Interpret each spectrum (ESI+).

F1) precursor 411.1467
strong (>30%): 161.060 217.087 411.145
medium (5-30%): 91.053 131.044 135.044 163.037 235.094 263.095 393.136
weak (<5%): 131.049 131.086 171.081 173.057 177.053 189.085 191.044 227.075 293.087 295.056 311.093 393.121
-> Tentative composition C23H23O7+. This scan alone may not settle the call. Estimated probability 0.89. Retention time: 5.8 min.
Possible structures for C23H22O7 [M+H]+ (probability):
  COC(=O)C(C(=O)C=Cc1ccc(O)c(C)c1)C(=O)C=Cc1ccc(O)c(CO)c1 (0.08)
  COc1ccc(C=CC(=O)OCC(=O)COC(=O)C=Cc2ccc(OC)cc2)cc1 (0.07)
  COc1cccc(C=CC(=O)OCC(=O)COC(=O)C=Cc2cccc(OC)c2)c1 (0.03)
  none of these (0.82)
Fragment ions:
  91.053: C7H7+
  131.049: C9H7O+
  131.086: C10H11+
  135.044: C8H7O2+
  161.060: C10H9O2+
  217.087: C13H13O3+
  311.093: C18H15O5+
  393.136: C23H21O6+ (loss of H2O)
  411.145: C23H23O7+ (precursor)

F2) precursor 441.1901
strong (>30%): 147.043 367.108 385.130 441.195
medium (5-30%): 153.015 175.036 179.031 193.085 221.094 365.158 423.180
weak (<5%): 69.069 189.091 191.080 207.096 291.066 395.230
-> Formula candidates: C17H33N2O9S+, score 0.10. Losses from the precursor: H2O to 423.180, C4H8 to 385.130. Retention time: 5.9 min.

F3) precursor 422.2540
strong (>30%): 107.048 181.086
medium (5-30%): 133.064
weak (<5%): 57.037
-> Likely formula C23H32O6 ([M+NH4]+, ion C23H36NO6+). Estimated probability 0.86. Retention time: 5.6 min.
Fragment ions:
  107.048: C7H7O+
  133.064: C9H9O+
  181.086: C10H13O3+

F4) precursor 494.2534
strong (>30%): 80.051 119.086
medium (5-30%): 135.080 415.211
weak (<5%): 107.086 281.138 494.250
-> Formula candidates: C29H36NO6+, score 0.44. By mass alone: 119.086 C9H11+, 80.051 C5H6N+. Retention time: 6.0 min.

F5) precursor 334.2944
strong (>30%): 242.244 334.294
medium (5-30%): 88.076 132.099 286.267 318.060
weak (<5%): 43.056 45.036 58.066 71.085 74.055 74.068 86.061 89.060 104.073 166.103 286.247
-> Composition C18H40NO4+; not identified further. This scan alone may not settle the call. Retention time: 6.0 min.

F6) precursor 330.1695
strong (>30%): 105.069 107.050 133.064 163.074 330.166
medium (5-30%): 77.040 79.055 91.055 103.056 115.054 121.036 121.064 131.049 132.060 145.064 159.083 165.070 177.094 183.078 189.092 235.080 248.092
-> Tentatively c1cc(OCC2CO2)ccc1Cc1ccc(OCC2CO2)cc1 or a related isomer (C19H20O4, [M+NH4]+). Likely class: Benzene and substituted derivatives. Estimated probability 0.56. Retention time: 5.9 min.
Possible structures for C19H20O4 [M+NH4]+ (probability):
  c1cc(OCC2CO2)ccc1Cc1ccc(OCC2CO2)cc1 (0.30)
  c1ccc(OCC2CO2)c(Cc2ccccc2OCC2CO2)c1 (0.12)
  c1ccc(OCC2CO2)c(Cc2ccc(OCC3CO3)cc2)c1 (0.07)
  none of these (0.51)
Fragment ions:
  77.040: C6H5+
  79.055: C6H7+
  91.055: C7H7+
  105.069: C8H9+
  107.050: C7H7O+
  115.054: C9H7+
  121.064: C8H9O+
  131.049: C9H7O+
  133.064: C9H9O+
  145.064: C10H9O+
  163.074: C10H11O2+
  165.070: C13H9+
  189.092: C12H13O2+
  248.092: C13H14NO4+ (loss of C6H10)

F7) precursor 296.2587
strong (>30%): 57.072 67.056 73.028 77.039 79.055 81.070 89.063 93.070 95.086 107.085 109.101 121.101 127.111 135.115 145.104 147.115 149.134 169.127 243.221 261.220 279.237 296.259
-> Tentative composition C18H34NO2+. Estimated probability 0.89. Retention time: 5.6 min.
Fragment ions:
  73.028: C3H5O2+
  77.039: C6H5+
  79.055: C6H7+
  81.070: C6H9+
  93.070: C7H9+
  95.086: C7H11+
  107.085: C8H11+
  109.101: C8H13+
  121.101: C9H13+
  127.111: C8H15O+
  149.134: C11H17+
  261.220: C18H29O+ (loss of H2O + NH3)
  296.259: C18H34NO2+ (precursor)

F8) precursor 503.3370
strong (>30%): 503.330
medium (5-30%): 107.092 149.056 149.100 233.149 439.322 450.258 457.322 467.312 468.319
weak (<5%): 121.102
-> Losses from the precursor: CH2O2 + H2O to 439.322. By mass alone: 121.102 C9H13+. Retention time: 5.6 min.

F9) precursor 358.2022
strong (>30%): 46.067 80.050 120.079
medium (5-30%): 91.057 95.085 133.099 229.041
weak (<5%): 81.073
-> Tentative composition C21H28NO4+. Estimated probability 0.52. Retention time: 5.8 min.
Possible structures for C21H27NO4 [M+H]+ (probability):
  CCCC(CC(=O)CC(=O)CCc1ccc(O)c(OC)c1)c1cc[nH]c1 (0.11)
  none of these (0.89)
Fragment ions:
  80.050: C5H6N+
  95.085: C7H11+

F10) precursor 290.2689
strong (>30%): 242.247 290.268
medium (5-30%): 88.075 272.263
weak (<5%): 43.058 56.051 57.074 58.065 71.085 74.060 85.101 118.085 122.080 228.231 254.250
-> Likely formula C16H35NO3 ([M+H]+, ion C16H36NO3+). Likely class: Organonitrogen compounds. Estimated probability 0.88. Retention time: 5.9 min.
Possible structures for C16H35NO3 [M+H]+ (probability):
  N,N-bis(2-hydroxyethyl)dodecan-1-amine oxide, CCCCCCCCCCCC[N+]([O-])(CCO)CCO (0.49)
  none of these (0.51)
Fragment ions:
  58.065: C3H8N+
  74.060: C3H8NO+
  85.101: C6H13+
  88.075: C4H10NO+
  118.085: C5H12NO2+
  122.080: C4H12NO3+
  228.231: C14H30NO+ (loss of C2H6O2)
  242.247: C15H32NO+ (loss of CH4O2)
  290.268: C16H36NO3+ (precursor)

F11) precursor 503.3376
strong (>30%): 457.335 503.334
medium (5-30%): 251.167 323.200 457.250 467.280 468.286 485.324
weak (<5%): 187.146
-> Tentative composition C30H47O6+. Estimated probability 0.70. Retention time: 5.7 min.
Fragment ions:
  457.335: C29H45O4+ (loss of CH2O2)
  485.324: C30H45O5+ (loss of H2O)
  503.334: C30H47O6+ (precursor)

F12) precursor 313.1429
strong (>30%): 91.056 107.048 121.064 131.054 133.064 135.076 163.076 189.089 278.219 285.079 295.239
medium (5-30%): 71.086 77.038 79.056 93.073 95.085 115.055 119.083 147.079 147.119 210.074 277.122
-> Likely formula C19H20O4 ([M+H]+, ion C19H21O4+). Some main peaks are unassigned, so the spectrum may be mixed. Retention time: 5.6 min.

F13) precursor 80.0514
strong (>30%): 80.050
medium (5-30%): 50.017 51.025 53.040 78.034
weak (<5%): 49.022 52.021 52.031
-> Composition C5H6N+; not identified further. Retention time: 5.6 min.

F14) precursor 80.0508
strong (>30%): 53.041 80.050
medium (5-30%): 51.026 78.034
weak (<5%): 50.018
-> Composition C5H6N+; not identified further. Retention time: 6.1 min.

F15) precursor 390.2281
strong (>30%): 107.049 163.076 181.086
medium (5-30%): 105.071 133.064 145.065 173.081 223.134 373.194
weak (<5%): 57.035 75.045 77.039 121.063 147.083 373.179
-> Likely formula C22H28O5 ([M+NH4]+, ion C22H32NO5+). Likely class: Benzene and substituted derivatives. Estimated probability 0.89. Retention time: 5.9 min.
Possible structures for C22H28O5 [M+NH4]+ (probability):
  CC(C)OCC(O)COc1ccc(Cc2ccc(OCC3CO3)cc2)cc1 (in silico) (0.16)
  none of these (0.84)
Fragment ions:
  105.071: C8H9+
  107.049: C7H7O+
  133.064: C9H9O+
  145.065: C10H9O+
  163.076: C10H11O2+
  173.081: C8H13O4+
  181.086: C10H13O3+
  223.134: C13H19O3+

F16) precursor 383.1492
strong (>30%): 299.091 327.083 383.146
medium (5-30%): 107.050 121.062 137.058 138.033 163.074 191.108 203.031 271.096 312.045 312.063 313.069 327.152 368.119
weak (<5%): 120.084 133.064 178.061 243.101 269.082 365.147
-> Tentative composition C22H23O6+. Estimated probability 0.70. Retention time: 6.1 min.
Possible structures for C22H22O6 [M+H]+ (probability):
  COc1c(O)cc(-c2coc3cc(O)cc(OC)c3c2=O)cc1CC=C(C)C (0.09)
  COc1ccc(-c2oc3cc(O)cc(O)c3c(=O)c2CC=C(C)C)cc1OC (0.06)
  COc1ccc(C=C2Oc3cc4c(c(O)c3C2=O)CCC(C)(C)O4)cc1OC (0.06)
  Piscerythrinetin, COc1cc(-c2coc3cc(O)cc(O)c3c2=O)cc(CC=C(C)C)c1OC (0.05)
  none of these (0.74)
Fragment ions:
  107.050: C7H7O+
  133.064: C9H9O+
  163.074: C10H11O2+
  191.108: C12H15O2+
  243.101: C15H15O3+
  269.082: C16H13O4+
  271.096: C16H15O4+
  299.091: C17H15O5+ (loss of C5H8O)
  313.069: C17H13O6+ (loss of C5H10)
  327.083: C18H15O6+ (loss of C4H8)
  383.146: C22H23O6+ (precursor)

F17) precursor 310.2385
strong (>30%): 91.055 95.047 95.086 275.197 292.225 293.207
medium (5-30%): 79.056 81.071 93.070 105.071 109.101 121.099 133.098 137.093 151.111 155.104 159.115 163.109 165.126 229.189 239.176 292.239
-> Tentative composition C18H32NO3+. Retention time: 5.6 min.

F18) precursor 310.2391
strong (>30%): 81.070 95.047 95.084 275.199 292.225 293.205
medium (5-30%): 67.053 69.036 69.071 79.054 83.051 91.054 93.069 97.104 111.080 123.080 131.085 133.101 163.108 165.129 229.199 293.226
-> Tentative composition C18H32NO3+. Estimated probability 0.90. Retention time: 5.7 min.
Fragment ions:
  67.053: C5H7+
  69.071: C5H9+
  79.054: C6H7+
  81.070: C6H9+
  91.054: C7H7+
  93.069: C7H9+
  95.084: C7H11+
  111.080: C7H11O+
  123.080: C8H11O+
  131.085: C10H11+
  133.101: C10H13+
  165.129: C11H17O+
  275.199: C18H27O2+ (loss of H2O + NH3)
  292.225: C18H30NO2+ (loss of H2O)

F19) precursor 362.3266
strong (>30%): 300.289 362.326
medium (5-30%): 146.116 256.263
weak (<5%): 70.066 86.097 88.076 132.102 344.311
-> Tentatively CCCCCCCCCCCCN(CCOCCO)CCOCCO or a related isomer (C20H43NO4, [M+H]+). Likely class: Organonitrogen compounds. Estimated probability 0.54. Retention time: 5.7 min.
Possible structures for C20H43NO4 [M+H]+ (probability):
  CCCCCCCCCCCCN(CCOCCO)CCOCCO (0.54)
  none of these (0.46)
Fragment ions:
  70.066: C4H8N+
  88.076: C4H10NO+
  132.102: C6H14NO2+
  256.263: C16H34NO+
  300.289: C18H38NO2+ (loss of C2H6O2)
  362.326: C20H44NO4+ (precursor)

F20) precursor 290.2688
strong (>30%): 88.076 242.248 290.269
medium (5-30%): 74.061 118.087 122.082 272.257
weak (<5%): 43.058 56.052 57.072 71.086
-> Likely formula C16H35NO3 ([M+H]+, ion C16H36NO3+). Likely class: Organonitrogen compounds. Estimated probability 0.89. Retention time: 5.9 min.
Possible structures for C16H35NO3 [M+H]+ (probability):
  N,N-bis(2-hydroxyethyl)dodecan-1-amine oxide, CCCCCCCCCCCC[N+]([O-])(CCO)CCO (0.49)
  none of these (0.51)
Fragment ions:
  74.061: C3H8NO+
  88.076: C4H10NO+
  118.087: C5H12NO2+
  122.082: C4H12NO3+
  242.248: C15H32NO+ (loss of CH4O2)
  272.257: C16H34NO2+ (loss of H2O)
  290.269: C16H36NO3+ (precursor)

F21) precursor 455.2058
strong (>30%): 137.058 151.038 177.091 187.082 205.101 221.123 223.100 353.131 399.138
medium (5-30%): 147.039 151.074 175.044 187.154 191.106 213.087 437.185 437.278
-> Tentative composition C24H32NaO7+. This scan alone may not settle the call. Retention time: 5.9 min.

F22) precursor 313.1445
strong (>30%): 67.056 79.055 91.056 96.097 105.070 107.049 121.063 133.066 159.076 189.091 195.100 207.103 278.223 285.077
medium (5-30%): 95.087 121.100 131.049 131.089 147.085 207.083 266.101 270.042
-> Likely formula C19H20O4 ([M+H]+, ion C19H21O4+). Estimated probability 0.80. Retention time: 5.6 min.
Fragment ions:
  67.056: C5H7+
  79.055: C6H7+
  91.056: C7H7+
  105.070: C8H9+
  107.049: C7H7O+
  121.100: C9H13+
  131.049: C9H7O+
  133.066: C9H9O+
  189.091: C12H13O2+
  195.100: C11H15O3+
  207.103: C12H15O3+

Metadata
Source given for the study: unidentified soil organisms
Mass spectrometer: TripleTOF 5600
Run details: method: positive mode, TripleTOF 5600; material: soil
Title: Nitrogen deposition soil samples
MassIVE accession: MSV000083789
